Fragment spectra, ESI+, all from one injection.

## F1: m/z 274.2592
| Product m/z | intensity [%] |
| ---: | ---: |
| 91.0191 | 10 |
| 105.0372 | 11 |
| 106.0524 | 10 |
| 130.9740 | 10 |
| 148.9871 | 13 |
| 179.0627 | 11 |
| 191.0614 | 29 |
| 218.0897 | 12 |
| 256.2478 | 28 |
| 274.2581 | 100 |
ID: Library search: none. No formula scored well. Neutral losses: H2O to 256.2478. Retention 256 s.

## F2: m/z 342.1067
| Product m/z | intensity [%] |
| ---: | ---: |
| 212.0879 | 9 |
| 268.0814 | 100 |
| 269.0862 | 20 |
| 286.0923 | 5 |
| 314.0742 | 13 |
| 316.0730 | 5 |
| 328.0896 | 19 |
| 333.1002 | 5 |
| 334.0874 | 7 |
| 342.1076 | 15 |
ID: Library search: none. Tentative formulas, best first: C10H21N3O8P+ (57% of fragment height). Neutral losses: C2H4 to 314.0742. Retention 266 s.

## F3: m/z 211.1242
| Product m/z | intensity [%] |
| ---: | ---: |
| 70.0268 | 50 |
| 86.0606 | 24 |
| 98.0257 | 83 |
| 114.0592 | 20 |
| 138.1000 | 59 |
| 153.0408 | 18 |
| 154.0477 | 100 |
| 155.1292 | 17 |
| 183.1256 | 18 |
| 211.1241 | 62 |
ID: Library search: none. No formula scored well. Retention 273 s.

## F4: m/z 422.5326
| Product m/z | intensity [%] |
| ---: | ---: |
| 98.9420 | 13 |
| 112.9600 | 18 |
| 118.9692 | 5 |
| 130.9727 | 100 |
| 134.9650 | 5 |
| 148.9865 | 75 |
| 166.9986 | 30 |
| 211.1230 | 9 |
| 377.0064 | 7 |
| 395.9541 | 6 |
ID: Likely inorganic or metal-containing ion. (p = 0.80). Retention 281 s.

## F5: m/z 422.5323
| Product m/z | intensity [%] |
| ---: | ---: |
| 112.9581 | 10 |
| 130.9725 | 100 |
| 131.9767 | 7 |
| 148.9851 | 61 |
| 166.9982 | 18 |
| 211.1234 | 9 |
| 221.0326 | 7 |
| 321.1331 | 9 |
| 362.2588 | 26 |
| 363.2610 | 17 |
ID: Likely inorganic or metal-containing ion. A better scan would help confirm this. (p = 0.78). Retention 316 s.

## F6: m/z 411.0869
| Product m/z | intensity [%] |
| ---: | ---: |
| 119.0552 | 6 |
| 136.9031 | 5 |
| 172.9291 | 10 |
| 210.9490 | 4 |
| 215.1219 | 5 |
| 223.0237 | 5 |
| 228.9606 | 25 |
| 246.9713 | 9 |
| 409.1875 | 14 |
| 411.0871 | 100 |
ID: Likely inorganic or metal-containing ion. A better scan would help confirm this. (p = 0.78). Retention 319 s.

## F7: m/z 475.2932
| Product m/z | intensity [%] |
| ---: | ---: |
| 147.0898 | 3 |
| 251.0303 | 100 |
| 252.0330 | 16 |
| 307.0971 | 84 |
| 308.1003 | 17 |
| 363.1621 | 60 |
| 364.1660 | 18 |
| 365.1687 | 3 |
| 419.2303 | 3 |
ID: Best ion formula, uncertain: C26H35N8O+. Another ion of the same compound would help confirm this. Some main peaks are unassigned, so the spectrum may be mixed. Retention 342 s.

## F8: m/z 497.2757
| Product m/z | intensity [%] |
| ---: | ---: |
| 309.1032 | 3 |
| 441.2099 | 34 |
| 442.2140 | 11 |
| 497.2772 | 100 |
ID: Best ion formula, uncertain: C26H34N8NaO+. A better scan would help confirm this. Retention 342 s.

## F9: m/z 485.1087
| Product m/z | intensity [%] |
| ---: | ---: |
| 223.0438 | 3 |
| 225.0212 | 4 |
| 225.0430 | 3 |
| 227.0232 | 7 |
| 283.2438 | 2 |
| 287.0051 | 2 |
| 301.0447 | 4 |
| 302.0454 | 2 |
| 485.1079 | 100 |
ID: Likely siloxane background ion. A better scan would help confirm this. (p = 0.93). Retention 350 s.

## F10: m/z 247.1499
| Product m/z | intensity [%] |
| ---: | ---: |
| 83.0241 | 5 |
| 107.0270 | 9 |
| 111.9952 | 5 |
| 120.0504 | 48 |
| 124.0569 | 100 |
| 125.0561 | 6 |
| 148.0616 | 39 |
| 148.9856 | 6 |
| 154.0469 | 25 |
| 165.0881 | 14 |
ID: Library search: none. No formula scored well. Retention 360 s.

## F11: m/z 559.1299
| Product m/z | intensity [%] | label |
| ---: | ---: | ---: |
| 223.0445 | 4 |  |
| 225.0395 | 2 | C8H11ClN2NaO2+ |
| 227.0228 | 4 |  |
| 285.9955 | 2 |  |
| 286.9945 | 3 | C10H5ClN4NaO3+ |
| 299.0498 | 3 |  |
| 300.0499 | 2 |  |
| 301.0476 | 3 |  |
| 357.0564 | 6 |  |
| 559.1299 | 100 | precursor |
ID: Best ion formula, uncertain: C26H25ClN6NaO3S+. A better scan would help confirm this. (p = 0.69). Retention 373 s.
Possible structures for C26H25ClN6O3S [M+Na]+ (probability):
- N#CCCN(C1CCCC1)S(=O)(=O)c1ccc(Nc2ncc3c(n2)-c2ccc(Cl)cc2NC(=O)C3)cc1, p=0.08
- [C-]#[N+]CCN(C1CCCC1)S(=O)(=O)c1ccc(Nc2ncc3c(n2)-c2ccc(Cl)cc2NC(=O)C3)cc1, p=0.03
- something else, p=0.89

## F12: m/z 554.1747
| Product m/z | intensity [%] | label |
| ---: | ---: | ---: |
| 223.0455 | 65 |  |
| 224.0435 | 22 |  |
| 225.0241 | 50 | C10H10ClN2S+ |
| 281.0369 | 24 |  |
| 284.9950 | 62 | C8H6ClN6O2S+ |
| 285.9972 | 20 |  |
| 299.0488 | 65 |  |
| 300.0502 | 20 |  |
| 355.0613 | 100 | C15H11N6O3S+ |
| 356.0608 | 43 |  |
ID: Best ion formula, uncertain: C26H29ClN7O3S+. Another ion of the same compound would help confirm this. (p = 0.65). Retention 373 s.

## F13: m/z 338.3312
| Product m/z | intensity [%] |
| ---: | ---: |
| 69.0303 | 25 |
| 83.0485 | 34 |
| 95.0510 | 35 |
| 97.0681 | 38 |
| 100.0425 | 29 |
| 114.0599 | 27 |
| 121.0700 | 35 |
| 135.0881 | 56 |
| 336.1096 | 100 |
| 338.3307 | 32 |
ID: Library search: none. No formula scored well. Retention 410 s.

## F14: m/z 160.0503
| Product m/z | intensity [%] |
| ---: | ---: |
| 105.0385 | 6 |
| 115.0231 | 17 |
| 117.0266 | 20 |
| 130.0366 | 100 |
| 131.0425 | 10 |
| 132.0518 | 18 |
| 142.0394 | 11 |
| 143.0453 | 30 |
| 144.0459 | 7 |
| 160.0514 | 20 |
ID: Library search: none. No formula scored well. Neutral losses: H2O to 142.0394. Retention 451 s.

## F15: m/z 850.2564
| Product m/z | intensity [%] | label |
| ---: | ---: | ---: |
| 223.0466 | 14 | C10H9NO5+• |
| 284.9951 | 17 |  |
| 299.0481 | 29 |  |
| 355.0604 | 100 |  |
| 356.0606 | 35 | C14H14NO10+ |
| 357.0593 | 18 | C18H13O8+ |
| 359.0190 | 38 |  |
| 371.0915 | 32 | C23H15O5+ |
| 372.0933 | 13 |  |
| 429.0808 | 24 | C21H17O10+ |
ID: Best ion formula, uncertain: C42H44NO18+. Another ion of the same compound would help confirm this. (p = 0.78). Retention 458 s.

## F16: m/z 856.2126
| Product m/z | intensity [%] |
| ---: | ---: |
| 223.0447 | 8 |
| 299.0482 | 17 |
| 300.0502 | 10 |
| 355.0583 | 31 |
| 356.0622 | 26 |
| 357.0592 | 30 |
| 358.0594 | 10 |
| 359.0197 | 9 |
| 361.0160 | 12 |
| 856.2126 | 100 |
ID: Best ion formula, uncertain: C42H40NaO18+. The selected precursor is its M+1 isotope peak. (p = 0.78). Retention 458 s.

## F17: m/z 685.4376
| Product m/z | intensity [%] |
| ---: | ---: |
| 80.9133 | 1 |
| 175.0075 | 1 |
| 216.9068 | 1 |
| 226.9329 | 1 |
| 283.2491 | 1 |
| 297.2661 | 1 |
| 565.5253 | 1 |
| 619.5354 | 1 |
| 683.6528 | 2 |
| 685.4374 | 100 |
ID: Composition C42H63NaO4P+; not identified further. Another ion of the same compound would help confirm this. Retention 495 s.

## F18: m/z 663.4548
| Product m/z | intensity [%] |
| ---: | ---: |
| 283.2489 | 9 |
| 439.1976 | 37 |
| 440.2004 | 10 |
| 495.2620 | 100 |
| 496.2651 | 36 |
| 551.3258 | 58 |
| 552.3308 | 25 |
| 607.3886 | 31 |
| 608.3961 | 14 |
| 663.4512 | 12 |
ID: Composition C42H64O4P+; not identified further. A better scan would help confirm this. Retention 502 s.

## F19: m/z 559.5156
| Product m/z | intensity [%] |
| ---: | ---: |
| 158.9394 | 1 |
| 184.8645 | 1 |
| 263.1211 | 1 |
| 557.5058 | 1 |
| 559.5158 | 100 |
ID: Likely inorganic or metal-containing ion. (p = 0.65). Retention 518 s.

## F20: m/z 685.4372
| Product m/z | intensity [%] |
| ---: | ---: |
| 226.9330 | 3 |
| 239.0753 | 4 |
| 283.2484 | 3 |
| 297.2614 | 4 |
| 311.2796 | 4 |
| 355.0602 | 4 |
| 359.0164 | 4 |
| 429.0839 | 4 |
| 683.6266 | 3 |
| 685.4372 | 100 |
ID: Composition C42H63NaO4P+; not identified further. Another ion of the same compound would help confirm this. Retention 531 s.

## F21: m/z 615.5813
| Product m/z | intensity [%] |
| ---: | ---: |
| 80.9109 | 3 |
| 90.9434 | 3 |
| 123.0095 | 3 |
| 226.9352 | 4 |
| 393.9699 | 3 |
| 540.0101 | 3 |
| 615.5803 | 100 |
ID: Likely inorganic or metal-containing ion. (p = 0.80). Retention 543 s.

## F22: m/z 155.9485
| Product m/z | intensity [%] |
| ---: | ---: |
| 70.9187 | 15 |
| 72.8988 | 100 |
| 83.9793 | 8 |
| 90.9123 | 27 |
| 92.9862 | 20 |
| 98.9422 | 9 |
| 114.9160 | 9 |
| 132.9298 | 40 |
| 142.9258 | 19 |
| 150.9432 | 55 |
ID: Likely inorganic or metal-containing ion. (p = 0.80). Retention 571 s.

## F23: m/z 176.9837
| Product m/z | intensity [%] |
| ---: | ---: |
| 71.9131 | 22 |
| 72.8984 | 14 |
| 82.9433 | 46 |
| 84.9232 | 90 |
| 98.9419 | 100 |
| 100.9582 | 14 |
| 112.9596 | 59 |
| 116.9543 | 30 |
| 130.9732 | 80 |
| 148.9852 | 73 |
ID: Likely inorganic or metal-containing ion. (p = 0.80). Retention 573 s.

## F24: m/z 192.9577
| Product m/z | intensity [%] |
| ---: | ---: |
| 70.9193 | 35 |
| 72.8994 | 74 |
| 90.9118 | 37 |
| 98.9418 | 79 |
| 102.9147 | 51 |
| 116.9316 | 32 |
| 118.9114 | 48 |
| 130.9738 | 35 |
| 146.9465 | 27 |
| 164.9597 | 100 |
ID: Likely inorganic or metal-containing ion. (p = 0.80). Retention 574 s.

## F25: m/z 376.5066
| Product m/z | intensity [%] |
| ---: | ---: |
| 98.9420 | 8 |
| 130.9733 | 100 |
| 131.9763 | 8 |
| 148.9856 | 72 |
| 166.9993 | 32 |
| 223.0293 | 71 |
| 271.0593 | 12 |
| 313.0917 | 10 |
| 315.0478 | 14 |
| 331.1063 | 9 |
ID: Likely inorganic or metal-containing ion. A better scan would help confirm this. (p = 0.77). Retention 575 s.

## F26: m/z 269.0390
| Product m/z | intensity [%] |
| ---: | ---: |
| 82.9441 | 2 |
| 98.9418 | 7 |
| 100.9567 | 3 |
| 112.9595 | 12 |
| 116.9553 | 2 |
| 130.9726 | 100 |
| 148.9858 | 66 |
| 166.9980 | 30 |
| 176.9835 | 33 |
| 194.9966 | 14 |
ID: Likely inorganic or metal-containing ion. (p = 0.80). Retention 576 s.

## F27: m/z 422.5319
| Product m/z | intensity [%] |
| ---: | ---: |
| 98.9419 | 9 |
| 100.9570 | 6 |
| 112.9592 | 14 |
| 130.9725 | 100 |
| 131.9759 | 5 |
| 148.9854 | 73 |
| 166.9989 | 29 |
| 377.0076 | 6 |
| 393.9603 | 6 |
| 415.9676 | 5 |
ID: Likely inorganic or metal-containing ion. (p = 0.80). Retention 578 s.

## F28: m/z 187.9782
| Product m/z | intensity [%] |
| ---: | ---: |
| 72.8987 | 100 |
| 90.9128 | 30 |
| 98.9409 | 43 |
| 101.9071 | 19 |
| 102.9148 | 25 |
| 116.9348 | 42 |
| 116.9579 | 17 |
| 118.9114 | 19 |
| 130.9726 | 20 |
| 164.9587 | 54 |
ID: Likely inorganic or metal-containing ion. (p = 0.80). Retention 579 s.

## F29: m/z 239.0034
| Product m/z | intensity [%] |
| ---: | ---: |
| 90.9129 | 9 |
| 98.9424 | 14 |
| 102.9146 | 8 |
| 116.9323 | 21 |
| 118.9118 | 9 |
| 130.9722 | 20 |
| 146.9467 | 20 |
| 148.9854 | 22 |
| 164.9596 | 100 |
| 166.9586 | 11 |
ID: Likely inorganic or metal-containing ion. (p = 0.80). Retention 587 s.

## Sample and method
Mass spectrometer: impact HD
Preparation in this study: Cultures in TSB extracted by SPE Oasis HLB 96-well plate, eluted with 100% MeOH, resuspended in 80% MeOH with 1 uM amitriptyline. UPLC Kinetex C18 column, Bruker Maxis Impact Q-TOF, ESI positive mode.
Run type: pooled QC
Study: Human Skin Microbiome Isolates
